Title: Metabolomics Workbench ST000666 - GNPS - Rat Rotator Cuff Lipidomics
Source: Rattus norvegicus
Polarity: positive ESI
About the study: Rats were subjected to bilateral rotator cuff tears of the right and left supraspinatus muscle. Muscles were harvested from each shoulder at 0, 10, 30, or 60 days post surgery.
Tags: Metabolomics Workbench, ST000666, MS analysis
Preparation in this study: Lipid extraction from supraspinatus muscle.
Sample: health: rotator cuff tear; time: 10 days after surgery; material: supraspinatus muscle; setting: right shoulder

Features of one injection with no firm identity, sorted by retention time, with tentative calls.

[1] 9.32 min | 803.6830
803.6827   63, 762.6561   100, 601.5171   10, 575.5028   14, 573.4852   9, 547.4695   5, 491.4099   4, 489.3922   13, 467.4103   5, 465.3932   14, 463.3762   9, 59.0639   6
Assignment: Ion formula probably C49H91N2O6+. Another ion of the same compound would help confirm this.

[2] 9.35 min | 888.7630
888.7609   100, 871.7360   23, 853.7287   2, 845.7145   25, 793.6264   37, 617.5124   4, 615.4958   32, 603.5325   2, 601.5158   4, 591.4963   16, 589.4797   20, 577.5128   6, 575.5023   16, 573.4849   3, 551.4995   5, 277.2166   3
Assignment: Ion formula C55H102NO7+; adduct and structure open. Likely class: Glycerolipids. Estimated probability 1.00.
Peak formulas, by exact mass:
m/z 277.2166 C18H29O2+
m/z 573.4849 C37H65O4+
m/z 575.5023 C37H67O4+
m/z 589.4797 C37H65O5+
m/z 591.4963 C37H67O5+
m/z 603.5325 C39H71O4+
m/z 615.4958 C39H67O5+
m/z 617.5124 C39H69O5+
m/z 845.7145 C52H95NO7+•
m/z 853.7287 C55H97O6+ (H2O + NH3 lost)
m/z 871.7360 C55H99O7+ (NH3 lost)
m/z 888.7609 C55H102NO7+ precursor

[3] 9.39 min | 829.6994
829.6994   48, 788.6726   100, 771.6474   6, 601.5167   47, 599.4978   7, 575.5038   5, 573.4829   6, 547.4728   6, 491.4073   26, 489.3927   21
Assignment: Ion formula probably C51H93N2O6+. Another ion of the same compound would help confirm this. Estimated probability 0.79.
Peak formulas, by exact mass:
m/z 547.4728 C35H63O4+
m/z 573.4829 C32H65N2O6+
m/z 575.5038 C37H67O4+
m/z 599.4978 C34H67N2O6+
m/z 771.6474 C49H87O6+ (C2H6N2 lost)
m/z 788.6726 C49H90NO6+ (C2H3N lost)
m/z 829.6994 C51H93N2O6+ precursor
